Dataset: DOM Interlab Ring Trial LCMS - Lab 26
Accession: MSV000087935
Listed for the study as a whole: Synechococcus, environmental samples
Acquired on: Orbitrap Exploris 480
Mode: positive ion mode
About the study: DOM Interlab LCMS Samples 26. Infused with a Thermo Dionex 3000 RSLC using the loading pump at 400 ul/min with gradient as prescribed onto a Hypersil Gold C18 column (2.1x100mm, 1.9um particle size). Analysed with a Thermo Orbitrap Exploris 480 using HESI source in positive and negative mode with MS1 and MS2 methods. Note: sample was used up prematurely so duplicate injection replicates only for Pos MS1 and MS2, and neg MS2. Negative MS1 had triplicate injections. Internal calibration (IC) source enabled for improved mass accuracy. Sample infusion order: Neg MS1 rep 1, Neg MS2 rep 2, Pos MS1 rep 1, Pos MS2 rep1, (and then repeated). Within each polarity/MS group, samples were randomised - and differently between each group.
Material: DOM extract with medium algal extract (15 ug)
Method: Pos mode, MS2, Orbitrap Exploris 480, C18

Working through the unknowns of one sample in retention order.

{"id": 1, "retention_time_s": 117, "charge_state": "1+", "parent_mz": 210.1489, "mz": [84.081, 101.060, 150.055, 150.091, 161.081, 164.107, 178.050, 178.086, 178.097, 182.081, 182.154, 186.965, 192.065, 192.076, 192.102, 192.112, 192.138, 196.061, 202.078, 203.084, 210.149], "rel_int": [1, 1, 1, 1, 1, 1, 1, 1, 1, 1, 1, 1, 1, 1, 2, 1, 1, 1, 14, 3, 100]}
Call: Tentative composition C12H20NO2+.

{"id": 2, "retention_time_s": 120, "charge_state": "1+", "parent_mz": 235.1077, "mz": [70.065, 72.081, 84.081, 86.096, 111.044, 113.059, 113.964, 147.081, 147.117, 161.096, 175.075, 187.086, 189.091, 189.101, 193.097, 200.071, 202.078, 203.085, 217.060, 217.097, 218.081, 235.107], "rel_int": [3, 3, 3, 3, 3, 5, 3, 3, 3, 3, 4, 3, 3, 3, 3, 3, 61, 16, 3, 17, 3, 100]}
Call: Ion C12H15N2O3+, likely [M+H]+ of C12H14N2O3; structure open.

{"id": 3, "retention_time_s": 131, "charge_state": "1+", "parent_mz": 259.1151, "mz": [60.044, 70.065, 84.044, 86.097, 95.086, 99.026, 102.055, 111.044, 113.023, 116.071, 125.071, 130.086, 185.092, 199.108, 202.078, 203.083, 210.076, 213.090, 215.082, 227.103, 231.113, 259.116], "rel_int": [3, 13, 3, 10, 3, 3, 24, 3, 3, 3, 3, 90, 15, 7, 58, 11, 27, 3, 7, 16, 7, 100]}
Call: Low-mass fragments fit 130.086 C6H12NO2+, 102.055 C4H8NO2+, 86.097 C5H12N+, 70.065 C4H8N+.

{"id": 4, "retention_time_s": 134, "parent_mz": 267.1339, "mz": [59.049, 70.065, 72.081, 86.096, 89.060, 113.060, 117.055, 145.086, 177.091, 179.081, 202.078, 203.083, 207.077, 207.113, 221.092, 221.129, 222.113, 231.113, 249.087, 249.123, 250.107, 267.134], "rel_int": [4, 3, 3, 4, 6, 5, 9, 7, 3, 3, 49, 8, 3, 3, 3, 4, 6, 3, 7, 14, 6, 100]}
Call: Composition C13H19N2O4+; not identified further. This scan alone may not settle the call.

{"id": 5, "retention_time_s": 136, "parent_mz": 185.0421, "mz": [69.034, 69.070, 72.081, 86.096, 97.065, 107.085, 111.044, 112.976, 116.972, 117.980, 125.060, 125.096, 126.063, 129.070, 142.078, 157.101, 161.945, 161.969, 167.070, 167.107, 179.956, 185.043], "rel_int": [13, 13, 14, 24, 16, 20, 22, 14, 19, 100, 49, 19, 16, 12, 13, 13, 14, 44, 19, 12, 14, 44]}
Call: Low-mass fragments fit 69.034 C4H5O+.

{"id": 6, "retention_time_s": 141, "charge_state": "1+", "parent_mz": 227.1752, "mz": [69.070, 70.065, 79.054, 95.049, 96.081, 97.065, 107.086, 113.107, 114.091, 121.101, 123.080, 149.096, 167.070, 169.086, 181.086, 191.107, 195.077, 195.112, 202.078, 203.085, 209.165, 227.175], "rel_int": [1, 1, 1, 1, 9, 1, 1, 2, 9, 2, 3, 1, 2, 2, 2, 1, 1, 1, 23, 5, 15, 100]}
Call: Tentative composition C12H23N2O2+.
Assigned peaks: 69.070 C5H9+; 70.065 C4H8N+; 79.054 C6H7+; 95.049 C6H7O+; 96.081 C6H10N+; 97.065 C6H9O+; 107.086 C8H11+; 113.107 C6H13N2+; 114.091 C6H12NO+; 121.101 C9H13+; 123.080 C8H11O+; 149.096 C10H13O+ loss of C2H10N2O; 209.165 C12H21N2O+ loss of H2O; 227.175 C12H23N2O2+ precursor

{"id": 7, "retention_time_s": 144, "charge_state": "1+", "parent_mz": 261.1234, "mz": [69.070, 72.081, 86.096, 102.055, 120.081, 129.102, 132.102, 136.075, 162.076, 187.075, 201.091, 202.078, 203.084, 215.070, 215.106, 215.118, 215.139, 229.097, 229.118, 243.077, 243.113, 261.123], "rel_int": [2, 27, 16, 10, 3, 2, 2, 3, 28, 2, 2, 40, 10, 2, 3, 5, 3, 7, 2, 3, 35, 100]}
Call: Tentative composition C14H17N2O3+.
Assigned peaks: 72.081 C4H10N+; 86.096 C5H12N+; 102.055 C4H8NO2+; 120.081 C8H10N+; 129.102 C6H13N2O+; 136.075 C8H10NO+; 201.091 C13H13O2+ loss of CH4N2O; 215.070 C13H11O3+ loss of CH6N2; 215.118 C13H15N2O+ loss of CH2O2; 229.097 C13H13N2O2+ loss of CH4O; 243.113 C14H15N2O2+ loss of H2O; 261.123 C14H17N2O3+ precursor

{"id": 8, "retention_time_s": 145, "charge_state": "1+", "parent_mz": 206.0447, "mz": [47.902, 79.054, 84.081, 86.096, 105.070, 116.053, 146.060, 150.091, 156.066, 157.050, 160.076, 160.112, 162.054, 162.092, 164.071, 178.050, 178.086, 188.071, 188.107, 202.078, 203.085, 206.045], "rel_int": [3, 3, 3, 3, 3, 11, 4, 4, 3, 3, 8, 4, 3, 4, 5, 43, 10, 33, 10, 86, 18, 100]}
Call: Tentative composition C10H8NO4+. This spectrum alone may not be enough to confirm it.

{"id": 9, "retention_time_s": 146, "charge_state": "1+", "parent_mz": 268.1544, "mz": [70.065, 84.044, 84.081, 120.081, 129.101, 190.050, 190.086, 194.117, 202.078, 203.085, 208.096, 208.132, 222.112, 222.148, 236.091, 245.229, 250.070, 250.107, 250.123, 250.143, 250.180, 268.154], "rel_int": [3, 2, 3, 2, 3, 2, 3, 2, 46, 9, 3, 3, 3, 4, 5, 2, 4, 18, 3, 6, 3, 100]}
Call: Tentative composition C14H22NO4+. This ion alone may not settle the call.

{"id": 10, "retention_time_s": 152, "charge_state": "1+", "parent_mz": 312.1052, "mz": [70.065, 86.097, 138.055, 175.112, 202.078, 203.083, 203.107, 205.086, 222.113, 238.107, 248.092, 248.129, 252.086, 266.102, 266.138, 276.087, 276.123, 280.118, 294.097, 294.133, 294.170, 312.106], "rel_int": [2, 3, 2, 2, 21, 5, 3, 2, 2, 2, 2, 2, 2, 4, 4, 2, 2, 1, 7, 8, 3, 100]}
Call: Tentative composition C12H19NNaO7+. This ion alone may not settle the call.

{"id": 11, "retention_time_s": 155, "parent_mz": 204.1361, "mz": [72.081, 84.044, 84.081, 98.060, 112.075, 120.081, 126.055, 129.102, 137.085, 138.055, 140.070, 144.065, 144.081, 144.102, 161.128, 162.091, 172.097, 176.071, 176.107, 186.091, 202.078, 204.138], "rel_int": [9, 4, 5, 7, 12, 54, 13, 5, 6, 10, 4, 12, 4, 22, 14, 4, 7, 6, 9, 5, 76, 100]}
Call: Low-mass fragments fit 172.097 C8H14NO3+, 161.128 C7H17N2O2+, 144.102 C7H14NO2+, 144.081 C10H10N+, 144.065 C6H10NO3+, 112.075 C6H10NO+, 98.060 C5H8NO+, 84.081 C5H10N+, 84.044 C4H6NO+, 72.081 C4H10N+.

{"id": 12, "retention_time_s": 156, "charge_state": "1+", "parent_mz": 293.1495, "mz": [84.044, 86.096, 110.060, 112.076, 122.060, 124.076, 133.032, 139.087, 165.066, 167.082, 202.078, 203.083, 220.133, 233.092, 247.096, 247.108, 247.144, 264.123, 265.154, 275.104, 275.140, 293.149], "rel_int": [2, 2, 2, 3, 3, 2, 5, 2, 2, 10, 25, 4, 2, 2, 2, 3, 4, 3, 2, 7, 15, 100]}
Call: Tentative composition C15H21N2O4+.
Assigned peaks: 84.044 C4H6NO+; 86.096 C5H12N+; 110.060 C6H8NO+; 112.076 C6H10NO+; 122.060 C7H8NO+; 124.076 C7H10NO+; 139.087 C7H11N2O+; 165.066 C8H9N2O2+; 167.082 C8H11N2O2+; 220.133 C13H18NO2+ loss of C2H3NO2; 233.092 C12H13N2O3+ loss of C3H8O; 247.096 C14H15O4+ loss of CH6N2; 247.108 C13H15N2O3+ loss of C2H6O; 247.144 C14H19N2O2+ loss of CH2O2; 264.123 C14H18NO4+ loss of CH3N; 265.154 C14H21N2O3+ loss of CO; 275.140 C15H19N2O3+ loss of H2O; 293.149 C15H21N2O4+ precursor

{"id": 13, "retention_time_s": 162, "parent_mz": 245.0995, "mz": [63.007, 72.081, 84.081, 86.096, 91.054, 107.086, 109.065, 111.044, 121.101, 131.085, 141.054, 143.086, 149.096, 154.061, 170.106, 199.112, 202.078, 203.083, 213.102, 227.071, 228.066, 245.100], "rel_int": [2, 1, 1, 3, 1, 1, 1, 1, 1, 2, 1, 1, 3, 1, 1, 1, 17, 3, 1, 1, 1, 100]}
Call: Low-mass fragments fit 154.061 C6H8N3O2+, 131.085 C10H11+, 121.101 C9H13+, 109.065 C7H9O+, 107.086 C8H11+, 91.054 C7H7+, 86.096 C5H12N+, 84.081 C5H10N+, 72.081 C4H10N+. Possible markers: 86.096 (leucine or isoleucine immonium).

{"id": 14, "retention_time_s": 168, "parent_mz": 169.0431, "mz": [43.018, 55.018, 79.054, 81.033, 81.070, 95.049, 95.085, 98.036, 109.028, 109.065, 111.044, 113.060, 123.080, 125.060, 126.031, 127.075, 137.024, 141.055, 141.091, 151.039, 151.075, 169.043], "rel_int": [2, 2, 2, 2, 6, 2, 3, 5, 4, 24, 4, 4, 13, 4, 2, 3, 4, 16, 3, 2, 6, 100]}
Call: Low-mass fragments fit 109.065 C7H9O+, 95.049 C6H7O+, 81.070 C6H9+, 81.033 C5H5O+, 79.054 C6H7+, 55.018 C3H3O+, 43.018 C2H3O+.

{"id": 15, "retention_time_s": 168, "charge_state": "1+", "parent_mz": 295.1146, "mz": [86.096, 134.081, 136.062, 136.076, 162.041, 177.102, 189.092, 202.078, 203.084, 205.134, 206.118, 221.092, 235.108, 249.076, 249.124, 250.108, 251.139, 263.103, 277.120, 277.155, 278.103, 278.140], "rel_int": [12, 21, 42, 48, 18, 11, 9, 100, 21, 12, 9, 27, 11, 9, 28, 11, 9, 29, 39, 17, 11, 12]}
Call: Low-mass fragments fit 162.041 C6H4N5O+, 136.076 C8H10NO+, 136.062 C5H6N5+, 134.081 C5H12NO3+, 86.096 C5H12N+. Possible markers: 136.076 (tyrosine immonium), 136.062 (protonated adenine).

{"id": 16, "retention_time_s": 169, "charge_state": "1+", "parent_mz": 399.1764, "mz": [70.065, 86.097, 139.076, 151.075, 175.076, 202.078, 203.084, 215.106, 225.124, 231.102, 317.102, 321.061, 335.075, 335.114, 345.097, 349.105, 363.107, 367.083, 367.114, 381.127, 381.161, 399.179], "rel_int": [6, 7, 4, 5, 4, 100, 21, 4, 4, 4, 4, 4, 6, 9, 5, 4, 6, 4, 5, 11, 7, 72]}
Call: Low-mass fragments fit 86.097 C5H12N+, 70.065 C4H8N+. Tentative formulas, best first: C18H27N2O8+, score 0.44.

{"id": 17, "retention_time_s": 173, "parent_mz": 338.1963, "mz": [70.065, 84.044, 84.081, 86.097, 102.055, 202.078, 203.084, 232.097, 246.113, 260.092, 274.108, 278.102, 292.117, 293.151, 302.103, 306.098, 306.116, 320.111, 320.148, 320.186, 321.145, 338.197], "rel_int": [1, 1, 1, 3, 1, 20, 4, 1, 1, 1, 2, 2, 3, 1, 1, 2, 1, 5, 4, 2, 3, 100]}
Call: Tentative composition C18H28NO5+. This spectrum alone may not be enough to confirm it.

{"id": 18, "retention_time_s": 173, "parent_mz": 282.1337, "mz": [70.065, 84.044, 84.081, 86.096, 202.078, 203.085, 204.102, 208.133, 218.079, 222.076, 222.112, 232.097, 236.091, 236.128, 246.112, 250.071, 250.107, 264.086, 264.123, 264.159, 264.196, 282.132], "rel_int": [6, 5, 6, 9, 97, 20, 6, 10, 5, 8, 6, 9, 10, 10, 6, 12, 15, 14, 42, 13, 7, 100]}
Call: Ion C14H20NO5+, likely [M+H]+ of C14H19NO5; structure open.

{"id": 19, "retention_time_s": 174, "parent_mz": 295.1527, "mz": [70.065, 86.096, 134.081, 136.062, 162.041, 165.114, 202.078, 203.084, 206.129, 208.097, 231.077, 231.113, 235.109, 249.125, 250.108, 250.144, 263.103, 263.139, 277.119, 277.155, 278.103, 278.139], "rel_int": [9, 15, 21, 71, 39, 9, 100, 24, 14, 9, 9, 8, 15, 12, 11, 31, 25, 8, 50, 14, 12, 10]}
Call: Low-mass fragments fit 165.114 C8H13N4+, 162.041 C6H4N5O+, 136.062 C5H6N5+, 134.081 C5H12NO3+, 86.096 C5H12N+, 70.065 C4H8N+. Possible markers: 136.062 (protonated adenine).

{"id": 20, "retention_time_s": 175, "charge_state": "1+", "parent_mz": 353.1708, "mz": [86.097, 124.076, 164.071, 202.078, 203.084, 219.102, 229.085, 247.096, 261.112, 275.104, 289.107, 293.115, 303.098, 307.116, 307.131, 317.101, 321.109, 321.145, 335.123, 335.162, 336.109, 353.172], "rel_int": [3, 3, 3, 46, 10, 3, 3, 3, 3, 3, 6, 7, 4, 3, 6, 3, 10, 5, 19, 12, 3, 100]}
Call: Likely calcium adduct ion: CaC11H29N4O6+.

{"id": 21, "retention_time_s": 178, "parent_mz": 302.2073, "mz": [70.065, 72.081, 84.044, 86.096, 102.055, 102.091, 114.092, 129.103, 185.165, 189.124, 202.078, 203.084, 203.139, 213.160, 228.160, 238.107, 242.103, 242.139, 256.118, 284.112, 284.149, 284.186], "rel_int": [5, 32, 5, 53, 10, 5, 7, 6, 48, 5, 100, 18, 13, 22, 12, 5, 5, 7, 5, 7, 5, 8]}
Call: Tentative composition C14H28N3O4+.
Assigned peaks: 70.065 C4H8N+; 72.081 C4H10N+; 84.044 C4H6NO+; 86.096 C5H12N+; 102.055 C4H8NO2+; 102.091 C5H12NO+; 114.092 C6H12NO+; 129.103 C6H13N2O+; 185.165 C10H21N2O+; 189.124 C8H17N2O3+; 203.139 C9H19N2O3+ loss of C5H9NO; 213.160 C11H21N2O2+ loss of C3H7NO2; 228.160 C12H22NO3+ loss of C2H6N2O; 242.139 C12H20NO4+ loss of C2H8N2
Structure candidates for C14H27N3O4 [M+H]+, most likely first: 0.10 Val-Leu-Ala, CC(C)CC(NC(=O)C(N)C(C)C)C(=O)NC(C)C(=O)O; 0.10 Leu-Val-Ala, CC(C)CC(N)C(=O)NC(C(=O)NC(C)C(=O)O)C(C)C; 0.08 Ile-Val-Ala, CCC(C)C(N)C(=O)NC(C(=O)NC(C)C(=O)O)C(C)C; 0.07 Leu-Ala-Val, CC(C)CC(N)C(=O)NC(C)C(=O)NC(C(=O)O)C(C)C; 0.07 Val-Ile-Ala, CCC(C)C(NC(=O)C(N)C(C)C)C(=O)NC(C)C(=O)O; 0.58 other

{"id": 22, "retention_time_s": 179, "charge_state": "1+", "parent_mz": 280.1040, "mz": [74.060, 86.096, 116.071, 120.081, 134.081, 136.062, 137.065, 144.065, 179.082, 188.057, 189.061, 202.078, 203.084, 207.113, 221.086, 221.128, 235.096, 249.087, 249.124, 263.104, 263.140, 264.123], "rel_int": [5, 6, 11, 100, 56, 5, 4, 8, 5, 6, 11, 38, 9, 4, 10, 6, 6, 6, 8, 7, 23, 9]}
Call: Tentative composition C11H14N5O4+.
Assigned peaks: 74.060 C3H8NO+; 116.071 C5H10NO2+; 120.081 C8H10N+; 136.062 C5H6N5+; 144.065 C6H10NO3+; 179.082 C9H11N2O2+; 188.057 C8H6N5O+ loss of C3H8O3; 189.061 C5H9N4O4+ loss of C6H5N
